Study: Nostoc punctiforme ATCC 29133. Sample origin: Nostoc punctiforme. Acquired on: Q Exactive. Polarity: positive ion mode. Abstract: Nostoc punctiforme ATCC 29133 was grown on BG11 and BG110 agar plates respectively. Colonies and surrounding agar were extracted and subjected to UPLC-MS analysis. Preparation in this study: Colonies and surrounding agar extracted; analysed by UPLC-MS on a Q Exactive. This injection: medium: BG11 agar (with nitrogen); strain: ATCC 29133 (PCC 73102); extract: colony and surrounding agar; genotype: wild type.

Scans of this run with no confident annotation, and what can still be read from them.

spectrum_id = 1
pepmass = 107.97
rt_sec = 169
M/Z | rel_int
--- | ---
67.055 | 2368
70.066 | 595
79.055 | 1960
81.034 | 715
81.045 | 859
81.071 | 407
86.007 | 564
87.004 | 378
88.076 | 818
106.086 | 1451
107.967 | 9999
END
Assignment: No confident match or formula.

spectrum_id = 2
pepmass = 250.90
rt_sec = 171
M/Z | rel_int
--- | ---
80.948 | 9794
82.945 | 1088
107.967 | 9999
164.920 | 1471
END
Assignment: Reads as inorganic or metal-containing ion. (p = 0.80)

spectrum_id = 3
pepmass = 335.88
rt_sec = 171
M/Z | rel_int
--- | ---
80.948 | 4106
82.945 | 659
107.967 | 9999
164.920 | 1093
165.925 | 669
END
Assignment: Reads as inorganic or metal-containing ion. (p = 0.80)

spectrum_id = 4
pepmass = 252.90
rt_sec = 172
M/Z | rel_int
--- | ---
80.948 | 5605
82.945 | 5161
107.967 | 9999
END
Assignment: Reads as inorganic or metal-containing ion. (p = 0.80)

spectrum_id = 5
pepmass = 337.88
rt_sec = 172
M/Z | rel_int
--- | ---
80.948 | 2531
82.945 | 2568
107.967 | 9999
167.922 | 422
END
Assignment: Reads as inorganic or metal-containing ion. (p = 0.80)

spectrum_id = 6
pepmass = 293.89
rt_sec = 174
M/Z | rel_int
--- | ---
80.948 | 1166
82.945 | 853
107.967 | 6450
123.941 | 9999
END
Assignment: Reads as inorganic or metal-containing ion. (p = 0.65)

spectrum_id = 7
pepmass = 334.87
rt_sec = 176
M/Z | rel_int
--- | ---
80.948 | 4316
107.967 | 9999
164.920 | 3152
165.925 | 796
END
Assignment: Reads as inorganic or metal-containing ion. (p = 0.80)

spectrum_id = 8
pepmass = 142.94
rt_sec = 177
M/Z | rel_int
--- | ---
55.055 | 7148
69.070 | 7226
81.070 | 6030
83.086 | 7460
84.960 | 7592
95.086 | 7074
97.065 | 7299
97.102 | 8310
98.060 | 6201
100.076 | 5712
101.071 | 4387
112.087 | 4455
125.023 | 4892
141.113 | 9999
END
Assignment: No confident match or formula.

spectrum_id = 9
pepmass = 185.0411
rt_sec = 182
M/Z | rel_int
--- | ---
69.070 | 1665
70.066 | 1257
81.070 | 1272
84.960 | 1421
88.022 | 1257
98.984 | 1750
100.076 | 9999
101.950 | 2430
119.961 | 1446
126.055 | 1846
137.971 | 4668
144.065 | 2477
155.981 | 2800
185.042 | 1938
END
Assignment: No confident match or formula.

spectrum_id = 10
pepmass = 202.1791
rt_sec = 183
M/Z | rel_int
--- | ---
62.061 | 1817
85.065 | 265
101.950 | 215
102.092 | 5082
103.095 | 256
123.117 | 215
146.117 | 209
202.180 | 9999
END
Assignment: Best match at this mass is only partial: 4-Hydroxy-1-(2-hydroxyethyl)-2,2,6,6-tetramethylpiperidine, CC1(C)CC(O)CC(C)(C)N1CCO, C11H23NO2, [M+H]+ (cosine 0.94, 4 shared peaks). Small ions: 102.092 C5H12NO+, 85.065 C5H9O+, 62.061 C2H8NO+.

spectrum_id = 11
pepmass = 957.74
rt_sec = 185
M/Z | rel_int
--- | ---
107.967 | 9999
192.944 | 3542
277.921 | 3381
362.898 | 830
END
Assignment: Probably not a sample metabolite as such: salt cluster ion, N11O33Na12+. (p = 0.54)

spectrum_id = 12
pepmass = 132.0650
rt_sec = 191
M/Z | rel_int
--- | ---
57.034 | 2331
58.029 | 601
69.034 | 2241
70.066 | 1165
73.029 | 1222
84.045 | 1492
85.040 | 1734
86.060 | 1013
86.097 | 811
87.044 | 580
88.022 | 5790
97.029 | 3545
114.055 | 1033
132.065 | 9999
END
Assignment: Small ions: 114.055 C5H8NO2+, 87.044 C4H7O2+, 86.060 C4H8NO+, 85.040 C3H5N2O+, 84.045 C4H6NO+, 73.029 C3H5O2+, 70.066 C4H8N+, 69.034 C4H5O+, 58.029 C2H4NO+. Commonly read as 84.045 (glutamate or glutamine fragment), 70.066 (proline immonium), though other structures fit.

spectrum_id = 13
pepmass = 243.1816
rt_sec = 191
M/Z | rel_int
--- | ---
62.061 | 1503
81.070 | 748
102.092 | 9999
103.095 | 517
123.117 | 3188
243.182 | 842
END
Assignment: Small ions: 123.117 C9H15+, 102.092 C5H12NO+, 62.061 C2H8NO+.

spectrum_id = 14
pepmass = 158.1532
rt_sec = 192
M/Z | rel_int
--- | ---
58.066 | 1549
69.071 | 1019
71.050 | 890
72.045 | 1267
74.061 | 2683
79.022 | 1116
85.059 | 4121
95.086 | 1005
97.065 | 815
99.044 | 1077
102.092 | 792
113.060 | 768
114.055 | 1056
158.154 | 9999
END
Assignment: Small ions: 102.092 C5H12NO+, 74.061 C3H8NO+, 72.045 C3H6NO+, 71.050 C4H7O+, 69.071 C5H9+, 58.066 C3H8N+.

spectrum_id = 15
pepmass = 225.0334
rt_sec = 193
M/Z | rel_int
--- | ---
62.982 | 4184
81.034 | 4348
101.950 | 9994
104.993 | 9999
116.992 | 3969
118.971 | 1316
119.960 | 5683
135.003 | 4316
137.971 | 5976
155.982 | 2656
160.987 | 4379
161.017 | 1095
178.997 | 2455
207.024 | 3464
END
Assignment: Small ions: 81.034 C5H5O+.
